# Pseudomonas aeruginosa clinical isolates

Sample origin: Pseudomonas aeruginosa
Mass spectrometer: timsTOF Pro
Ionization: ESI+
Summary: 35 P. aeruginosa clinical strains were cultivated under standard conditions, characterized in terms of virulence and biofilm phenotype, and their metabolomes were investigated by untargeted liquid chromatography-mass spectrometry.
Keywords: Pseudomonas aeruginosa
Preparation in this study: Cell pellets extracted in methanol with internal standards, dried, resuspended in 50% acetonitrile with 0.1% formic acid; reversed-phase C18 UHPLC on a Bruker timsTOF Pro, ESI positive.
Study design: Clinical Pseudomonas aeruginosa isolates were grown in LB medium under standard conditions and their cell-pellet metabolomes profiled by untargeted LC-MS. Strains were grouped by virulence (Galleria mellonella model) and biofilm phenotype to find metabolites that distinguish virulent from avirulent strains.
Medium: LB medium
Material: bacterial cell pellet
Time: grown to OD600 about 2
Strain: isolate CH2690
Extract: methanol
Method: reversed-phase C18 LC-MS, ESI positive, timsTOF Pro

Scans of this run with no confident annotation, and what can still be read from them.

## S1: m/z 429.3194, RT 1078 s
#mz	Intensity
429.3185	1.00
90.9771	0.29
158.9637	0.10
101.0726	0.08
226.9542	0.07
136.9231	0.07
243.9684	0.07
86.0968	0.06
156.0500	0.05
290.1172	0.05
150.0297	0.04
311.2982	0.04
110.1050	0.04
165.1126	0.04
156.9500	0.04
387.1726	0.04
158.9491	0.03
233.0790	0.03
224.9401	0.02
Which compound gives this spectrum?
Low-mass fragments fit 150.0297 C6H4N3O2+, 86.0968 C5H12N+. Often a marker: 86.0968 (leucine or isoleucine immonium); isomers are possible. Formula: undetermined. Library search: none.

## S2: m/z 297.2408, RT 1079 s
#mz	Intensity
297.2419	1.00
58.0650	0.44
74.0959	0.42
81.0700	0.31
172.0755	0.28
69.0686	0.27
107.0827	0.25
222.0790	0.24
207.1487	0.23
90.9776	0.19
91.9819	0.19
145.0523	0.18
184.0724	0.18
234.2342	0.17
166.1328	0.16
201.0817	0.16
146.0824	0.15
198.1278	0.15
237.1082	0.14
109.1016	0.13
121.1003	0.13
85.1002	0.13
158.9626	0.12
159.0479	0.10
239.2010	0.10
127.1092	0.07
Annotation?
Low-mass fragments fit 81.0700 C6H9+, 74.0959 C4H12N+, 58.0650 C3H8N+. Formula: undetermined. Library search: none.

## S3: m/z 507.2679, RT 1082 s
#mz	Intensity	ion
195.0036	1.00	C3H9NaO6P+
313.2746	0.52	C19H37O3+
176.9927	0.15	C3H7NaO5P+
204.9710	0.14
86.1012	0.13
276.1576	0.12
148.1073	0.11
186.1271	0.10
72.0889	0.10
180.0983	0.10
227.9561	0.10
311.2599	0.10
162.0502	0.09
196.0097	0.09
267.1356	0.09
227.0346	0.09
71.0853	0.09	C5H11+
382.9437	0.08
89.0595	0.08	C4H9O2+
307.2584	0.08
507.2687	0.08	precursor
371.1693	0.08
314.2863	0.07
492.4485	0.07
237.1478	0.06	C14H21O3+
239.2442	0.06
251.9660	0.06
302.9104	0.06
297.2428	0.06	C18H33O3+
238.1615	0.05
239.7493	0.05
240.9154	0.05
112.9588	0.05
367.1788	0.04
What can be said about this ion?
Tentatively the lipid LPG 16:0 (C22H45O9P, [M+Na]+). A better scan would help confirm this. Estimated probability 0.53.

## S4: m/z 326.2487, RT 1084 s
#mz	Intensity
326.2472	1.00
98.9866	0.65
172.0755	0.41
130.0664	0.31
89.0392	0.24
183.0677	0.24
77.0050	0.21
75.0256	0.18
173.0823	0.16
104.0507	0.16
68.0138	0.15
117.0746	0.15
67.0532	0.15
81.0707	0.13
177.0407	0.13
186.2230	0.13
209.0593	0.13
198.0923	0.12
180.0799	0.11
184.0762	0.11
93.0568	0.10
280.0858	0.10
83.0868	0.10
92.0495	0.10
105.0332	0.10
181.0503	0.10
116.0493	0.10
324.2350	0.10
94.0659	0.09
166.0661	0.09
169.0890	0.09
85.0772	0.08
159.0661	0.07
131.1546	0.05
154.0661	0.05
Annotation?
Tentative composition C22H32NO+. A better scan would help confirm this.

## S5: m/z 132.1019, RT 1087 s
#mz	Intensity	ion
86.0962	1.00	C5H12N+
69.0737	0.12
70.0738	0.12
56.0487	0.11	C3H6N+
105.0473	0.10
87.0929	0.08
Best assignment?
Likely Isoleucine, CCC(C)C(N)C(=O)O or a close isomer (C6H13NO2, [M+H]+). Class: Carboxylic acids and derivatives. A better scan would help confirm this. Estimated probability 0.78.
Chance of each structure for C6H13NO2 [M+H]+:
- 78% Isoleucine, CCC(C)C(N)C(=O)O
- 22% something else

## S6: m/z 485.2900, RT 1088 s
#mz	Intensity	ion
133.1015	1.00	C10H13+
91.0549	0.31	C7H7+ benzyl/tropylium
171.1029	0.18
149.0970	0.16	C10H13O+
85.0643	0.10	C5H9O+
85.0281	0.09	C4H5O2+
150.1015	0.07
127.0745	0.06	C7H11O2+
134.1044	0.04
147.0830	0.04
115.0383	0.04	C5H7O3+
Best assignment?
Likely CCCc1ccc(C2OC(C(O)CO)C3OC(c4ccc(CCC)cc4)OC(CCC)C3O2)cc1 (C29H40O6, [M+H]+). Class: Benzene and substituted derivatives. Estimated probability 0.71.
Chance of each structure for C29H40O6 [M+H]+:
- 71% CCCc1ccc(C2OC(C(O)CO)C3OC(c4ccc(CCC)cc4)OC(CCC)C3O2)cc1
- 29% something else

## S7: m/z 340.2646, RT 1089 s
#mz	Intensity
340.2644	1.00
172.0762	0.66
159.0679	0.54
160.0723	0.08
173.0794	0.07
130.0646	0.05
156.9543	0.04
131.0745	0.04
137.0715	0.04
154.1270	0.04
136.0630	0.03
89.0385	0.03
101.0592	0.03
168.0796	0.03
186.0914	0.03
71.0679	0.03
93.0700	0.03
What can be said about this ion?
Low-mass fragments fit 137.0715 C7H9N2O+, 130.0646 C9H8N+. Candidate ion formulas, none certain: C23H34NO+ (score 0.43, explains 49%). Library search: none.

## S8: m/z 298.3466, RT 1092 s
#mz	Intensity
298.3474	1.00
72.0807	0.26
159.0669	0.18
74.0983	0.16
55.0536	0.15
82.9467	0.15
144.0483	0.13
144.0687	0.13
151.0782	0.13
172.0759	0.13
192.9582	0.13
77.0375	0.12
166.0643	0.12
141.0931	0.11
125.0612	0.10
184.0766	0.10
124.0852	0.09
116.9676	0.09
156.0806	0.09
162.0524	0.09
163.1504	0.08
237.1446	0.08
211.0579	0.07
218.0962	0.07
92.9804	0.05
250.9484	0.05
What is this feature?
Low-mass fragments fit 72.0807 C4H10N+, 55.0536 C4H7+. Formula: undetermined. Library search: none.

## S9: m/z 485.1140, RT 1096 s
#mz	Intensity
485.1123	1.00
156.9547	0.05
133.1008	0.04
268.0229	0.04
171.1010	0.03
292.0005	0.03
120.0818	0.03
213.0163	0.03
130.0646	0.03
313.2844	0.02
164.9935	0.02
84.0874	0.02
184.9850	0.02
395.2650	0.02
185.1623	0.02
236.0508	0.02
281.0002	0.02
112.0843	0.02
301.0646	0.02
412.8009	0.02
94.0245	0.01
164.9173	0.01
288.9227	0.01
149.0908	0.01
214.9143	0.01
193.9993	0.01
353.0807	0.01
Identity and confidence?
Low-mass fragments fit 133.1008 C10H13+, 130.0646 C9H8N+. Often a marker: 130.0646 (indole methylene); isomers are possible. Formula: undetermined. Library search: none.

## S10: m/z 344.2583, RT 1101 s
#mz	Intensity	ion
344.2590	1.00	precursor
159.0686	0.30	C10H9NO+•
158.0616	0.15
130.0648	0.14	C9H8N+
172.0773	0.13
186.0896	0.08
160.0735	0.07
120.0446	0.07	C7H6NO+
162.0544	0.06	C9H8NO2+
116.0503	0.05	C8H6N+
200.1079	0.04	C13H14NO+
157.0161	0.04
128.0508	0.04
173.0808	0.03
175.0580	0.03
90.9767	0.03
121.0485	0.03
93.0552	0.03
212.1066	0.03
243.1579	0.03
145.1217	0.02	C8H17O2+
57.0684	0.02
183.0679	0.02
211.1282	0.02
272.1722	0.02
171.0701	0.02
131.0691	0.02
258.1158	0.02
305.1653	0.02
144.0459	0.01
299.2561	0.01
158.1201	0.01
158.9664	0.01
187.0947	0.01
171.9295	0.01
Which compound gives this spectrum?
C22H34NO2+; most likely C22H33NO2 as [M+H]+. No structure assigned. A better scan would help confirm this. Estimated probability 0.74.

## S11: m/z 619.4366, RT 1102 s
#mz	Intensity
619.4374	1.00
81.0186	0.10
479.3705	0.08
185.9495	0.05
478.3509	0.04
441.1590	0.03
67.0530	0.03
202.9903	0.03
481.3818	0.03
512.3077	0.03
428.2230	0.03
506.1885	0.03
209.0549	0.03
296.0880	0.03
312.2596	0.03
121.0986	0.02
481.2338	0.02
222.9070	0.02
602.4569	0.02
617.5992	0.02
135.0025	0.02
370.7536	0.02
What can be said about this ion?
Tentative composition C40H59O5+. A better scan would help confirm this.

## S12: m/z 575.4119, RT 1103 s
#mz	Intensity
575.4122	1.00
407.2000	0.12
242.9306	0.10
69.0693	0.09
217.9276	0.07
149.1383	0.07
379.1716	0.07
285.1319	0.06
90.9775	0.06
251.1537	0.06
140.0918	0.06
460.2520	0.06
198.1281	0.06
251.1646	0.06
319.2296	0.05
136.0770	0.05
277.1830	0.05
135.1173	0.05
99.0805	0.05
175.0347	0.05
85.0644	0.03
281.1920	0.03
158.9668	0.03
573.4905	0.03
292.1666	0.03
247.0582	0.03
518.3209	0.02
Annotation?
Low-mass fragments fit 135.1173 C10H15+, 99.0805 C6H11O+, 69.0693 C5H9+. Formula: undetermined. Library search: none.

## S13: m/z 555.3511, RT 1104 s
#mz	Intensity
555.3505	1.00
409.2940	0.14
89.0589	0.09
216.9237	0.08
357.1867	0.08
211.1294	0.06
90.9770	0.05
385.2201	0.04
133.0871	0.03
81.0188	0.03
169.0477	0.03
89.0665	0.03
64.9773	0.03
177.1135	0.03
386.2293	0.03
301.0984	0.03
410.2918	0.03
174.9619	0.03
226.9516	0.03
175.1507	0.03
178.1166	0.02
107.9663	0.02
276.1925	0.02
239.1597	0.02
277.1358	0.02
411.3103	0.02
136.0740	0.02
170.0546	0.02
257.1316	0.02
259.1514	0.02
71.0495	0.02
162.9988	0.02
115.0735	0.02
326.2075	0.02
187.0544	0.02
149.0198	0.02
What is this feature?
Tentative composition C28H52NaO9+. A better scan would help confirm this.

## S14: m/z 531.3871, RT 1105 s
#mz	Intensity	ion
531.3866	1.00	precursor
171.1380	0.54	C10H19O2+
199.1705	0.28
181.1584	0.26	C12H21O+
153.1285	0.14	C10H17O+
55.0533	0.06	C4H7+
135.1156	0.06
83.0850	0.05	C6H11+
200.1726	0.05
143.1066	0.05	C8H15O2+
97.0645	0.04	C6H9O+
189.1454	0.04
125.1325	0.04	C9H17+
125.0980	0.04
163.1481	0.03	C12H19+
111.1177	0.03	C8H15+
57.0326	0.03	C3H5O+
128.9549	0.03
155.0822	0.02
217.1792	0.02	C12H25O3+
176.0706	0.02
139.1494	0.02
Identity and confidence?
C27H56NaO8+; most likely C27H56O8 as [M+Na]+. No structure assigned. This ion alone may not settle the call. Estimated probability 0.90.

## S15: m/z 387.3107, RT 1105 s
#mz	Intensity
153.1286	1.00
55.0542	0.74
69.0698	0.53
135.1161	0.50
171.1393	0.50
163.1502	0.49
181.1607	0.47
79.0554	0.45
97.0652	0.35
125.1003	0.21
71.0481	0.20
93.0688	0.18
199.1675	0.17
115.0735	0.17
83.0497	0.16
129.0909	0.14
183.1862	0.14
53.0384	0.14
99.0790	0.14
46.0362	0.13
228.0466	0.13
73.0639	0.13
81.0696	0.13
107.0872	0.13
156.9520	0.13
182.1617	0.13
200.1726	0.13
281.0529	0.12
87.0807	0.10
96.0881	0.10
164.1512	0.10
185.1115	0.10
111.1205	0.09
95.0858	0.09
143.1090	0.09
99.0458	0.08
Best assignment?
Tentative composition C22H43O5+.

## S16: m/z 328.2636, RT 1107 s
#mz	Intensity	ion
328.2643	1.00	precursor
159.0682	0.50	C10H9NO+•
172.0753	0.48	C11H10NO+
130.0654	0.09	C9H8N+
173.0815	0.09
186.0919	0.06	C12H12NO+
185.0814	0.05
160.0732	0.05
158.0610	0.05	C10H8NO+
98.9840	0.04
184.0770	0.04
144.0454	0.03	C9H6NO+
214.1250	0.02
Best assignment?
Tentatively 2-Tridecyl-1H-quinolin-4-one, CCCCCCCCCCCCCc1cc(=O)c2ccccc2[nH]1 or a related isomer (C22H33NO, [M+H]+). Class: Quinolines and derivatives. Estimated probability 0.66.
Chance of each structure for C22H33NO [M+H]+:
- 66% 2-Tridecyl-1H-quinolin-4-one, CCCCCCCCCCCCCc1cc(=O)c2ccccc2[nH]1
- 34% something else
